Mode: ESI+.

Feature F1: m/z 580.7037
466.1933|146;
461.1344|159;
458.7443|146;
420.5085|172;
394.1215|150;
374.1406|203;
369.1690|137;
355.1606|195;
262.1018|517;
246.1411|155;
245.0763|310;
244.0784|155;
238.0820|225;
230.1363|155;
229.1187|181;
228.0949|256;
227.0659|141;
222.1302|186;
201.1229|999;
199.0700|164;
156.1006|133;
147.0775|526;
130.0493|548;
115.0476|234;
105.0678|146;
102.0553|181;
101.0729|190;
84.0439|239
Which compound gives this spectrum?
By mass alone: 130.0493 C5H8NO3+, 102.0553 C4H8NO2+, 84.0439 C4H6NO+. Retention time: 1.3 min.

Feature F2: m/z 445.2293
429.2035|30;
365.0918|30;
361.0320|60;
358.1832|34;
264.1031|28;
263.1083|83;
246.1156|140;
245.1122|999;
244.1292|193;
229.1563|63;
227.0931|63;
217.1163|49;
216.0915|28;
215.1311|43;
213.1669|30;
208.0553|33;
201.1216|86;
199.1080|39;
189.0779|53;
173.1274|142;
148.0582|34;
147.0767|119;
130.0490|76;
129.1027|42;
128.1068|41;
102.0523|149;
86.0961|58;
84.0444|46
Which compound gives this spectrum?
C19H33N4O8+; most likely C19H32N4O8 as [M+H]+. No structure assigned. Likely class: Polypeptides. A better scan would help confirm this. Retention time: 1.4 min.
Peak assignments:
- 245.1122: C10H17N2O5+
- 244.1292: C10H18N3O4+
- 227.0931: C12H11N4O+
- 217.1163: C9H17N2O4+
- 201.1216: C9H17N2O3+
- 173.1274: C8H17N2O2+
- 147.0767: C5H11N2O3+
- 130.0490: C5H8NO3+
- 129.1027: C6H13N2O+
- 128.1068: C7H14NO+
- 86.0961: C5H12N+
- 84.0444: C4H6NO+

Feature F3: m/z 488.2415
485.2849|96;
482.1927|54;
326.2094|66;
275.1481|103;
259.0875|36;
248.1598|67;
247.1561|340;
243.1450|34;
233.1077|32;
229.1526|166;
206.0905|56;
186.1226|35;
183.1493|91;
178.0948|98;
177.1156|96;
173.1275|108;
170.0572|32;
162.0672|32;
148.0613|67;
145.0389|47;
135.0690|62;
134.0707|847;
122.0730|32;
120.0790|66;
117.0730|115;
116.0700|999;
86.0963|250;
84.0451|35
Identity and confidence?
By mass alone: 116.0700 C5H10NO2+, 86.0963 C5H12N+. Tentative formulas, best first: C22H38N3O7S+ 0.09. Retention time: 2.7 min.

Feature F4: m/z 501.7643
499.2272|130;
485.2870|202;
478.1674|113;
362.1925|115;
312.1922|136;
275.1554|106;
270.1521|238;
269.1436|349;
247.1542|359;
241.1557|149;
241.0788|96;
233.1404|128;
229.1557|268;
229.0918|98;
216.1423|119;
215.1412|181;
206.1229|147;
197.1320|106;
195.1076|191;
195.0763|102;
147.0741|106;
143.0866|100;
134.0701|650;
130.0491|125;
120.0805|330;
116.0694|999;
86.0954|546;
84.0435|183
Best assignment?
By mass alone: 130.0491 C5H8NO3+, 120.0805 C8H10N+, 116.0694 C5H10NO2+, 86.0954 C5H12N+. Retention time: 2.8 min.

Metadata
Study organism: Homo sapiens
Acquired on: maXis
Study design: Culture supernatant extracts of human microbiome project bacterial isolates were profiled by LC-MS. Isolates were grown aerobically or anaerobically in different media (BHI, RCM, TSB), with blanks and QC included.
Material: culture supernatant
Strain: Klebsiella oxytoca MIT 10-5242
Medium: tryptic soy broth
Extract: SPE, 100% methanol elution
Setting: aerobic
Method: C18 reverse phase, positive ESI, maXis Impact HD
Project: HMP cultures full set
